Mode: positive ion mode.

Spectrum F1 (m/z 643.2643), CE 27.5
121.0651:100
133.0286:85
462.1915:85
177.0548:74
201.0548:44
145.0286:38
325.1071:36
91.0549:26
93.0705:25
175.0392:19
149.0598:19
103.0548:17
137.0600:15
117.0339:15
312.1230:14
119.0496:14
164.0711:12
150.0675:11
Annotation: [M+H]+ of C36H38N2O9; best candidate, uncertain: Cannabisin E, COc1cc(C(O)C(Oc2ccc(C=CC(=O)NCCc3ccc(O)cc3)cc2OC)C(=O)NCCc2ccc(O)cc2)ccc1O. Estimated probability 0.58.
Structure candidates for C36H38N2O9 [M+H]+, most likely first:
Cannabisin E, COc1cc(C(O)C(Oc2ccc(C=CC(=O)NCCc3ccc(O)cc3)cc2OC)C(=O)NCCc2ccc(O)cc2)ccc1O (0.58)
COc1cc(C=CC(=O)NCCc2ccc(O)cc2)cc(OC(C(=O)NCCc2ccc(O)cc2)C(O)c2ccc(O)c(OC)c2)c1 (0.11)
other (0.31)
Fragment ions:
91.0549 = C7H7+
93.0705 = C7H9+
103.0548 = C8H7+
117.0339 = C8H5O+
119.0496 = C8H7O+
121.0651 = C8H9O+
133.0286 = C8H5O2+
137.0600 = C8H9O2+
145.0286 = C9H5O2+
149.0598 = C9H9O2+
150.0675 = C9H10O2+•
164.0711 = C9H10NO2+
175.0392 = C10H7O3+
177.0548 = C10H9O3+
201.0548 = C12H9O3+
312.1230 = C18H18NO4+
325.1071 = C19H17O5+
462.1915 = C27H28NO6+ (loss of C9H11NO3)

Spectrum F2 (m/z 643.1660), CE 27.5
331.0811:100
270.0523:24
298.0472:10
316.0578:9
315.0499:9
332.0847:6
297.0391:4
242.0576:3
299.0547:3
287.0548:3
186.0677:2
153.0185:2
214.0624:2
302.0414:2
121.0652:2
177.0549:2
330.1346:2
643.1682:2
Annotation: Best ion formula, uncertain: C31H31O15+. Estimated probability 0.76.
Fragment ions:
270.0523 = C15H10O5+•
315.0499 = C16H11O7+
331.0811 = C17H15O7+
643.1682 = C31H31O15+ precursor

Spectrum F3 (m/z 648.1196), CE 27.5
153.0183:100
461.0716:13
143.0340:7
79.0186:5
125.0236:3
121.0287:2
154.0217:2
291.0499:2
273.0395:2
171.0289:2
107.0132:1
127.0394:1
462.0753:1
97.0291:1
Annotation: [M+NH4]+ of C28H22O17; a weak lead is 3,4,5-tri-O-Galloylshikimic acid, O=C(O)C1=CC(OC(=O)c2cc(O)c(O)c(O)c2)C(OC(=O)c2cc(O)c(O)c(O)c2)C(OC(=O)c2cc(O)c(O)c(O)c2)C1 or something close to it. Estimated probability 0.51.
Structure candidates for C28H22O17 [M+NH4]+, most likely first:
3,4,5-tri-O-Galloylshikimic acid, O=C(O)C1=CC(OC(=O)c2cc(O)c(O)c(O)c2)C(OC(=O)c2cc(O)c(O)c(O)c2)C(OC(=O)c2cc(O)c(O)c(O)c2)C1 (0.41)
other (0.59)
Fragment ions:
79.0186 = C5H3O+
143.0340 = C6H7O4+
153.0183 = C7H5O4+
461.0716 = C21H17O12+ (loss of C7H9NO5)

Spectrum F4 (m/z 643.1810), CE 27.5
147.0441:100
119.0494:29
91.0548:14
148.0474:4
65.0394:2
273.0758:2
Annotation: Best ion formula, uncertain: C35H31O12+. Estimated probability 0.74.
Fragment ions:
91.0548 = C7H7+
119.0494 = C8H7O+
147.0441 = C9H7O2+

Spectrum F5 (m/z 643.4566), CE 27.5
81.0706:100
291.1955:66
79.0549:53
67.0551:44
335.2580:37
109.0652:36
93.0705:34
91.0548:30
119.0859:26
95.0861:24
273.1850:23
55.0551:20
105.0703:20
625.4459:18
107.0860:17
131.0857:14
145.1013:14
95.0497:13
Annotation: Best ion formula, uncertain: C39H63O7+. Estimated probability 0.89.
Fragment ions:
55.0551 = C4H7+
67.0551 = C5H7+
79.0549 = C6H7+
81.0706 = C6H9+
91.0548 = C7H7+
93.0705 = C7H9+
95.0497 = C6H7O+
95.0861 = C7H11+
105.0703 = C8H9+
107.0860 = C8H11+
109.0652 = C7H9O+
119.0859 = C9H11+
131.0857 = C10H11+
145.1013 = C11H13+
273.1850 = C18H25O2+
291.1955 = C18H27O3+
335.2580 = C21H35O3+
625.4459 = C39H61O6+ (loss of H2O)

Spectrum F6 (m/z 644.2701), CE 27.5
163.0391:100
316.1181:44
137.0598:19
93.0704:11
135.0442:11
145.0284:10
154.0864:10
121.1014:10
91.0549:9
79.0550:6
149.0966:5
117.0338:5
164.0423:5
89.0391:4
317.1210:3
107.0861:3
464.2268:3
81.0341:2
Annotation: Best ion formula, uncertain: C33H42NO12+. Estimated probability 0.83.
Fragment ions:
79.0550 = C6H7+
89.0391 = C7H5+
91.0549 = C7H7+
93.0704 = C7H9+
117.0338 = C8H5O+
121.1014 = C9H13+
135.0442 = C8H7O2+
137.0598 = C8H9O2+
145.0284 = C9H5O2+
149.0966 = C10H13O+
154.0864 = C8H12NO2+
163.0391 = C9H7O3+
316.1181 = C17H18NO5+

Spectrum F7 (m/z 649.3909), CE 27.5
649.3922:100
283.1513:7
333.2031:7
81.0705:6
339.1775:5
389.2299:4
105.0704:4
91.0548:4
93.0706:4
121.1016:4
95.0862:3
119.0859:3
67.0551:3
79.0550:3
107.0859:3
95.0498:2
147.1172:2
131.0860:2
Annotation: By mass alone: 147.1172 C11H15+, 131.0860 C10H11+, 121.1016 C9H13+, 119.0859 C9H11+, 107.0859 C8H11+, 105.0704 C8H9+, 91.0548 C7H7+, 81.0705 C6H9+. Commonly read as 91.0548 (benzyl or tropylium), though other structures fit. No confident formula. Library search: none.

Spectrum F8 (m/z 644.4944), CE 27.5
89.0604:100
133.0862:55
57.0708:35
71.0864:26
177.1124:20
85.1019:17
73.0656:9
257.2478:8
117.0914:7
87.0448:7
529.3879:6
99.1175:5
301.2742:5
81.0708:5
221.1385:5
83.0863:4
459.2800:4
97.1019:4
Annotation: [M+NH4]+ of C32H66O11; a weak lead is CCCCCCCCCCCCOCCOCCOCCOCCOCCOCCOCCOCCOCCOCCO or something close to it. Estimated probability 0.53.
Structure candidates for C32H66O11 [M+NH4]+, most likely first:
CCCCCCCCCCCCOCCOCCOCCOCCOCCOCCOCCOCCOCCOCCO (0.53)
other (0.47)
Fragment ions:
57.0708 = C4H9+
71.0864 = C5H11+
73.0656 = C4H9O+
81.0708 = C6H9+
85.1019 = C6H13+
87.0448 = C4H7O2+
89.0604 = C4H9O2+
99.1175 = C7H15+
117.0914 = C6H13O2+
133.0862 = C6H13O3+
177.1124 = C8H17O4+
221.1385 = C10H21O5+
257.2478 = C16H33O2+
301.2742 = C18H37O3+

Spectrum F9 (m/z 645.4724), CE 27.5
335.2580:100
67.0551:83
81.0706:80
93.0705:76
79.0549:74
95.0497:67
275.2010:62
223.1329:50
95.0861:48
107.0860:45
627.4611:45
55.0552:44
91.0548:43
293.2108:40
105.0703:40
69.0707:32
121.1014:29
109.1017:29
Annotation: Best ion formula, uncertain: C39H65O7+.
Fragment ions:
55.0552 = C4H7+
67.0551 = C5H7+
69.0707 = C5H9+
79.0549 = C6H7+
81.0706 = C6H9+
91.0548 = C7H7+
93.0705 = C7H9+
95.0497 = C6H7O+
95.0861 = C7H11+
105.0703 = C8H9+
107.0860 = C8H11+
109.1017 = C8H13+
121.1014 = C9H13+
223.1329 = C13H19O3+
275.2010 = C18H27O2+
293.2108 = C18H29O3+
335.2580 = C21H35O3+
627.4611 = C39H63O6+ (loss of H2O)

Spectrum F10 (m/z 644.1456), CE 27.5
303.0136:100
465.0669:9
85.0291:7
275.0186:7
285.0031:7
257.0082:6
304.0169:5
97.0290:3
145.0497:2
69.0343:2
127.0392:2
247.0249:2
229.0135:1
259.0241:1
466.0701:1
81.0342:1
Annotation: [M+NH4]+ of C26H26O18; a weak lead is Ellagic acid di-hexoside, O=c1oc2c(O)c(OC3OC(COC4OC(CO)C(O)C(O)C4O)C(O)C(O)C3O)cc3c(=O)oc4c(O)c(O)cc1c4c23 or something close to it. Class: Tannins. Estimated probability 0.53.
Structure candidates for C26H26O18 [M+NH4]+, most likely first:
Ellagic acid di-hexoside, O=c1oc2c(O)c(OC3OC(COC4OC(CO)C(O)C(O)C4O)C(O)C(O)C3O)cc3c(=O)oc4c(O)c(O)cc1c4c23 (0.29)
O=c1oc2c(OC3OC(COC4OC(CO)C(O)C(O)C4O)C(O)C(O)C3O)c(O)cc3c(=O)oc4c(O)c(O)cc1c4c23 (0.09)
other (0.62)
Fragment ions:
85.0291 = C4H5O2+
275.0186 = C13H7O7+
465.0669 = C20H17O13+ (loss of C6H13NO5)

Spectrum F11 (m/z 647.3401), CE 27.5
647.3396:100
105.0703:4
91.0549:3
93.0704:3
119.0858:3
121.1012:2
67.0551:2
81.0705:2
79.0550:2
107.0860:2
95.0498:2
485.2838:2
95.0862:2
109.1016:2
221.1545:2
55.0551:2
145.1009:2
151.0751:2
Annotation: C33H52NaO11+; most likely C33H52O11 as [M+Na]+. No structure assigned. Estimated probability 0.76.
Fragment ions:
55.0551 = C4H7+
67.0551 = C5H7+
79.0550 = C6H7+
81.0705 = C6H9+
91.0549 = C7H7+
93.0704 = C7H9+
95.0498 = C6H7O+
95.0862 = C7H11+
105.0703 = C8H9+
107.0860 = C8H11+
109.1016 = C8H13+
119.0858 = C9H11+
121.1012 = C9H13+
145.1009 = C11H13+
151.0751 = C9H11O2+
221.1545 = C14H21O2+
647.3396 = C33H52NaO11+ precursor

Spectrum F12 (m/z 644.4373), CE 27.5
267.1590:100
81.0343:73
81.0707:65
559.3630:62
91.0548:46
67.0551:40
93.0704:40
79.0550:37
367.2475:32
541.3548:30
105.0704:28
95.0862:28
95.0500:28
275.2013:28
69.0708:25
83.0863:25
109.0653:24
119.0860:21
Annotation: By mass alone: 119.0860 C9H11+, 109.0653 C7H9O+, 105.0704 C8H9+, 93.0704 C7H9+, 91.0548 C7H7+. Commonly read as 91.0548 (benzyl or tropylium), though other structures fit. No confident formula. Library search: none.

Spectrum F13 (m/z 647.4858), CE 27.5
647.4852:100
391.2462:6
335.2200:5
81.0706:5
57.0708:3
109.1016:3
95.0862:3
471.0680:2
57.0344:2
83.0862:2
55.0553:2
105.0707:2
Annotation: Best ion formula, uncertain: C37H68NaO7+.
Fragment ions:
55.0553 = C4H7+
57.0344 = C3H5O+
57.0708 = C4H9+
81.0706 = C6H9+
83.0862 = C6H11+
95.0862 = C7H11+
105.0707 = C8H9+
109.1016 = C8H13+
335.2200 = C18H32NaO4+
391.2462 = C21H36NaO5+
647.4852 = C37H68NaO7+ precursor

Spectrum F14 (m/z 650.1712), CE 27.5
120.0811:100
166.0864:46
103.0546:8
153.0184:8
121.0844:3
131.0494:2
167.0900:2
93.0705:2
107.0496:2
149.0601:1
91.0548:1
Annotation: By mass alone: 120.0811 C8H10N+, 103.0546 C8H7+. Commonly read as 120.0811 (phenylalanine immonium), though other structures fit. No confident formula. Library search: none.

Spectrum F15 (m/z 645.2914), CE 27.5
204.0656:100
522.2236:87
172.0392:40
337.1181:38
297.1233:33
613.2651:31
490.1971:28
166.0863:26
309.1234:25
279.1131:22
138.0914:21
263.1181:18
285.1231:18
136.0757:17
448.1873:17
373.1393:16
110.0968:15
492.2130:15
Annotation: [M+H]+ of C35H40N4O8; a weak lead is C=CC1=C(C)C(Cc2[nH]c(C3c4[nH]c(Cc5[nH]c(C=O)c(C)c5CCO)c(C)c4C(=O)C3C(=O)OC)c(CCC(=O)O)c2C)NC1=O or something close to it. Class: Tetrapyrroles and derivatives. Estimated probability 0.50.
Structure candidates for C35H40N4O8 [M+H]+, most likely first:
C=CC1=C(C)C(Cc2[nH]c(C3c4[nH]c(Cc5[nH]c(C=O)c(C)c5CCO)c(C)c4C(=O)C3C(=O)OC)c(CCC(=O)O)c2C)NC1=O (0.25)
other (0.75)
Fragment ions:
110.0968 = C7H12N+
136.0757 = C8H10NO+
138.0914 = C8H12NO+
166.0863 = C9H12NO2+
172.0392 = C10H6NO2+
204.0656 = C11H10NO3+
263.1181 = C17H15N2O+
279.1131 = C17H15N2O2+
285.1231 = C16H17N2O3+
297.1233 = C17H17N2O3+
309.1234 = C18H17N2O3+
337.1181 = C19H17N2O4+
373.1393 = C19H21N2O6+
448.1873 = C25H26N3O5+ (loss of C10H15NO3)
490.1971 = C27H28N3O6+ (loss of C8H13NO2)
492.2130 = C27H30N3O6+ (loss of C8H11NO2)
522.2236 = C28H32N3O7+ (loss of C7H9NO)
613.2651 = C34H37N4O7+ (loss of CH4O)

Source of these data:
Source given for the study: Persicaria chinensis
Mass spectrometer: Q Exactive
Data set: Reference metabolome of Persicaria chinensis, several tissues, redundant spectra removed
